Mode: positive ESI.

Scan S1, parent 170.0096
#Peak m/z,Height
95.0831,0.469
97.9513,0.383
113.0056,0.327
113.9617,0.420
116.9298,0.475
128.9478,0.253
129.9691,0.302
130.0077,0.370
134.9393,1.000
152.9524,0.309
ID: Reads as inorganic or metal-containing ion. Elutes at 143 s.

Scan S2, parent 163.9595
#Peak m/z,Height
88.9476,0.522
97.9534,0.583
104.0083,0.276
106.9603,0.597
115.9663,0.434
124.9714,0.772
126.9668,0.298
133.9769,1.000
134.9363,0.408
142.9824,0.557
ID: Reads as inorganic or metal-containing ion. Elutes at 143 s.

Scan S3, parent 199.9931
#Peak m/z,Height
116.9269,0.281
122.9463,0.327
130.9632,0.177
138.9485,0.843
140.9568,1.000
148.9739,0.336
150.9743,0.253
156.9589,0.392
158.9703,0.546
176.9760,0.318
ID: Reads as inorganic or metal-containing ion. Elutes at 148 s.

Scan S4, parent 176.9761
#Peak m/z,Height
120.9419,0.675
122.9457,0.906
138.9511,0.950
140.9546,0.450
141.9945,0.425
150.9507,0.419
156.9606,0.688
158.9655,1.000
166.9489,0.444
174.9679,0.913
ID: Reads as inorganic or metal-containing ion. Elutes at 148 s.

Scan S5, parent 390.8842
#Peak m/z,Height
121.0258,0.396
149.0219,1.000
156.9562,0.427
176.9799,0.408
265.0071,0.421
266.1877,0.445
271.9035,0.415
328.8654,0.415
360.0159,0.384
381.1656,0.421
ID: Reads as inorganic or metal-containing ion. Elutes at 150 s.

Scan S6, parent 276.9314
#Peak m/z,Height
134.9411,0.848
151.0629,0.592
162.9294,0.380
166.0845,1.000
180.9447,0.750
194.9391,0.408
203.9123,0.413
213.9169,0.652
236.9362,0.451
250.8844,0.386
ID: Reads as inorganic or metal-containing ion. Elutes at 154 s.

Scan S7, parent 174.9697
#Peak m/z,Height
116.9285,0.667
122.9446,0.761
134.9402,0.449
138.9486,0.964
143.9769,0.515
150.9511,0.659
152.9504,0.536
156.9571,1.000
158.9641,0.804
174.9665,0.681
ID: Reads as inorganic or metal-containing ion. Elutes at 155 s.

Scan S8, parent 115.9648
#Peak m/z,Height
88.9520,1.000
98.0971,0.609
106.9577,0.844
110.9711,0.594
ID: Reads as inorganic or metal-containing ion. Elutes at 159 s.

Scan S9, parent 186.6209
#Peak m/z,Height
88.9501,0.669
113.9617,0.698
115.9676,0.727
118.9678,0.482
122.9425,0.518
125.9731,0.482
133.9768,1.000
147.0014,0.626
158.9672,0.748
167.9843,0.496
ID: Reads as inorganic or metal-containing ion. Elutes at 169 s.

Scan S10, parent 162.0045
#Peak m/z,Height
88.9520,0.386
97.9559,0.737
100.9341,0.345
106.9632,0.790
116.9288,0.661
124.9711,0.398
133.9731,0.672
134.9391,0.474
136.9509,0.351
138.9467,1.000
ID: Reads as inorganic or metal-containing ion. Elutes at 172 s.

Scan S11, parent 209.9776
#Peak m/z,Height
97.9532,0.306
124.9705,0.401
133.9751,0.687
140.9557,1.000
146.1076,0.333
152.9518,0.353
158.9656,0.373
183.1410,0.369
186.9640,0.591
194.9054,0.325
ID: Reads as inorganic or metal-containing ion. Elutes at 177 s.

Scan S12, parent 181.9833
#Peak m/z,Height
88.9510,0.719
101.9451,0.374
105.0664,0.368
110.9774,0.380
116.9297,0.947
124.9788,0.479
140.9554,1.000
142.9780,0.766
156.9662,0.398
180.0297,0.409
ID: Reads as inorganic or metal-containing ion. Elutes at 177 s.

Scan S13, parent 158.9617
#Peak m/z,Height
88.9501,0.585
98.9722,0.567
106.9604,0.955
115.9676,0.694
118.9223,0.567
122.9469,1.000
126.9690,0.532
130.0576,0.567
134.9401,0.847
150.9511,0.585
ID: Reads as inorganic or metal-containing ion. Elutes at 178 s.

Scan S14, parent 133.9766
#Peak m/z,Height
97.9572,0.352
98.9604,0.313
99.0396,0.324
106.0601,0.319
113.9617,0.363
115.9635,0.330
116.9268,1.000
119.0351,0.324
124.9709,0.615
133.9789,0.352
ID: Reads as inorganic or metal-containing ion. Elutes at 180 s.

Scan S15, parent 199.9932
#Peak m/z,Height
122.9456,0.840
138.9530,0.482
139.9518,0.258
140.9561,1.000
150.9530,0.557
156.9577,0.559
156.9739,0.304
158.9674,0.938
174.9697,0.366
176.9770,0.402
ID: Reads as inorganic or metal-containing ion. Elutes at 181 s.

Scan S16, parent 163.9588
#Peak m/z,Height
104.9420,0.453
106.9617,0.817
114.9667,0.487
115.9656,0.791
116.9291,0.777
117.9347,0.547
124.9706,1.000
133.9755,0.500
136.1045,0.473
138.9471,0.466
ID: Reads as inorganic or metal-containing ion. Elutes at 184 s.

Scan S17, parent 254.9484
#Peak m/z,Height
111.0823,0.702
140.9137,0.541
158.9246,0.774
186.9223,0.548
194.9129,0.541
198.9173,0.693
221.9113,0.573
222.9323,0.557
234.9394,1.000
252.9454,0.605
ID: Reads as inorganic or metal-containing ion. Elutes at 188 s.

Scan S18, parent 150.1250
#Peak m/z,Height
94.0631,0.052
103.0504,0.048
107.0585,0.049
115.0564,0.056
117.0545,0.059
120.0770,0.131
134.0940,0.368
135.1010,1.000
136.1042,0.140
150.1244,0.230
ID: Ranked ion formulas (unconfirmed): C5H16N3O2+, score 0.16. Elutes at 198 s.

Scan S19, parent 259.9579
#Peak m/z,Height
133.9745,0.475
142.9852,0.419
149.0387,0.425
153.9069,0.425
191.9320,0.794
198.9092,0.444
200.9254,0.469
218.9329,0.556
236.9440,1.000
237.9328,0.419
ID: Reads as inorganic or metal-containing ion. Elutes at 200 s.

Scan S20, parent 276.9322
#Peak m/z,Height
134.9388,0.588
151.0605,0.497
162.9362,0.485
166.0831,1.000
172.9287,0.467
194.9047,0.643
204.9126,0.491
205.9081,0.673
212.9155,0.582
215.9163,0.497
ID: Reads as inorganic or metal-containing ion. Elutes at 200 s.

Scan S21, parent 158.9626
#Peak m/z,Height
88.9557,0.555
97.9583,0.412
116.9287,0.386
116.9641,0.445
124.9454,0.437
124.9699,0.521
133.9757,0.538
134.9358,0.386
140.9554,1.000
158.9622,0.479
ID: Reads as inorganic or metal-containing ion. Elutes at 203 s.

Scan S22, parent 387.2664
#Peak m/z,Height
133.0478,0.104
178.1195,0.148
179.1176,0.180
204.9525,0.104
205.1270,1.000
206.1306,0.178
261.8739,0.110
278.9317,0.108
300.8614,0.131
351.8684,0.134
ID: Tentative composition C23H35N2O3+. Some main peaks are unassigned, so the spectrum may be mixed. Elutes at 204 s.

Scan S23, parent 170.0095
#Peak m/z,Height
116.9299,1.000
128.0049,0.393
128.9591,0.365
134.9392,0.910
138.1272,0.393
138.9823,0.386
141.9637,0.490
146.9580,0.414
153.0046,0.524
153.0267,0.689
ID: Reads as inorganic or metal-containing ion. Elutes at 205 s.

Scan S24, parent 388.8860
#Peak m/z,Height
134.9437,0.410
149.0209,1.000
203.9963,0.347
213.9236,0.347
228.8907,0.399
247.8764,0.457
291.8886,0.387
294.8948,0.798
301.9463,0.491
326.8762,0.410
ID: Reads as inorganic or metal-containing ion. Elutes at 213 s.

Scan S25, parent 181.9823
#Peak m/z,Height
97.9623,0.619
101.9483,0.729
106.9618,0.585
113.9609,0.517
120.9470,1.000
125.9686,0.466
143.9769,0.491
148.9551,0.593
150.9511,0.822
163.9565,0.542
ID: Reads as inorganic or metal-containing ion. Elutes at 233 s.

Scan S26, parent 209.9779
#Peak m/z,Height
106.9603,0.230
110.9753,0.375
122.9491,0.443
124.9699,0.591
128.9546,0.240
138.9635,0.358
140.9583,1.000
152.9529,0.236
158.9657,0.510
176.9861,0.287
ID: Reads as inorganic or metal-containing ion. Elutes at 234 s.

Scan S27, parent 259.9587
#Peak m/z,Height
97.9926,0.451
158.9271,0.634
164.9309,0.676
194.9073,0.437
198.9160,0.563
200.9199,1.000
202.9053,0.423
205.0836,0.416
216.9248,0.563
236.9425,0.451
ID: Reads as inorganic or metal-containing ion. Elutes at 235 s.

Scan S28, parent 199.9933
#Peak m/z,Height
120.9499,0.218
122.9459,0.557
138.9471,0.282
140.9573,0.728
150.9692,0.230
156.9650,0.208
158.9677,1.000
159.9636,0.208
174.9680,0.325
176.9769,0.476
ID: Reads as inorganic or metal-containing ion. Elutes at 253 s.

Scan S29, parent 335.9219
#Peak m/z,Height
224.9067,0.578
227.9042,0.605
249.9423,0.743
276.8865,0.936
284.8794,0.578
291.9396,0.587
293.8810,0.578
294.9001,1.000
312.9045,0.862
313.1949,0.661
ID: Reads as inorganic or metal-containing ion. Elutes at 256 s.

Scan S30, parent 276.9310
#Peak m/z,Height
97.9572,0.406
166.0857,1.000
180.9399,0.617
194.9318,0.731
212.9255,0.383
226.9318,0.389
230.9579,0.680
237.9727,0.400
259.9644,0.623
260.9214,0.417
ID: Reads as inorganic or metal-containing ion. Elutes at 259 s.

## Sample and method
Mass spectrometer: maXis
Run type: blank
Title: CF sinusitis samples
